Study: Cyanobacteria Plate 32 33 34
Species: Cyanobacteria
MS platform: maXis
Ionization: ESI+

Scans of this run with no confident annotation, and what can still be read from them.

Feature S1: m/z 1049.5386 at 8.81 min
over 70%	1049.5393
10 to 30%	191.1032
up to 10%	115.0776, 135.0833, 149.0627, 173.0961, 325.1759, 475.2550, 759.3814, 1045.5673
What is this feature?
Best ion formula, uncertain: C63H78NaO12+. Another ion of the same compound would help confirm this. Confidence 0.73.
Peak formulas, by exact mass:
m/z 173.0961 C12H13O+
m/z 191.1032 C10H16NaO2+
m/z 325.1759 C19H26NaO3+
m/z 475.2550 C23H39O10+
m/z 759.3814 C46H56NaO8+
m/z 1049.5393 precursor

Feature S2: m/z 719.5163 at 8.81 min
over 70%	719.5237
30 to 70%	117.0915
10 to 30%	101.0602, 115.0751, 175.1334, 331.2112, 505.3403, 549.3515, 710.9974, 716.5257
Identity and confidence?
Fragments with one fitting formula: 117.0915 C6H13O2+, 101.0602 C5H9O2+.

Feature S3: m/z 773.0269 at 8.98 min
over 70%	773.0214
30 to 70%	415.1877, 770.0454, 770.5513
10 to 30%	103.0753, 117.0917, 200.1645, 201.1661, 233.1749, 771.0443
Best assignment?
Fragments with one fitting formula: 117.0917 C6H13O2+.

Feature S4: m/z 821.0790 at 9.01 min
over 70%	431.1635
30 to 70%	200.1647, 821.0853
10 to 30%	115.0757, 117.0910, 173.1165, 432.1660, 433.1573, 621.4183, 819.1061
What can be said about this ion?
Fragments with one fitting formula: 115.0757 C6H11O2+.

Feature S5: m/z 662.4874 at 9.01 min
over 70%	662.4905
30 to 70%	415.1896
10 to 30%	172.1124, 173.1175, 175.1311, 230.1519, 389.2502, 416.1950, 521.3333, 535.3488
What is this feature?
Fragments with one fitting formula: 172.1124 C12H14N+.

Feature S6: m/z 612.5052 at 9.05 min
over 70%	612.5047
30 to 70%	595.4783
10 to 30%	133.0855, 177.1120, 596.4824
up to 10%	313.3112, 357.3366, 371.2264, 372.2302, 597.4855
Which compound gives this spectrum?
Tentatively CCCCCCCCCCCCCCCCOCCOCCOCCOCCOCCOCCOCCOCCO or a related isomer (C32H66O9, [M+NH4]+). Confidence 0.54.
Ranked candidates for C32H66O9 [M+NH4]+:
CCCCCCCCCCCCCCCCOCCOCCOCCOCCOCCOCCOCCOCCO, p=54%
other, p=46%
Peak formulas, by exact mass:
m/z 313.3112 C20H41O2+
m/z 371.2264 C16H35O9+
m/z 595.4783 C32H67O9+
m/z 612.5047 precursor

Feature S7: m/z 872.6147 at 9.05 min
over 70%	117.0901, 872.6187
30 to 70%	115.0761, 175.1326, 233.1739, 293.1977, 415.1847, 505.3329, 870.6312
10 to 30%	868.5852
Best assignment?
Fragments with one fitting formula: 115.0761 C6H11O2+.

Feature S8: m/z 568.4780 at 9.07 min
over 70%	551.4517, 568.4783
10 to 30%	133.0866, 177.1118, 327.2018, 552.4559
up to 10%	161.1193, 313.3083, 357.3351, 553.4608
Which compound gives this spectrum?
Tentatively CCCCCCCCCCCCCCCCOCCOCCOCCOCCOCCOCCOCCO or a related isomer (C30H62O8, [M+NH4]+). Likely class: Organooxygen compounds. Confidence 0.61.
Ranked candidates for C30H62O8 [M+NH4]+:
CCCCCCCCCCCCCCCCOCCOCCOCCOCCOCCOCCOCCO, p=61%
other, p=39%
Peak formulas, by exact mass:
m/z 327.2018 C14H31O8+
m/z 551.4517 C30H63O8+
m/z 568.4783 precursor
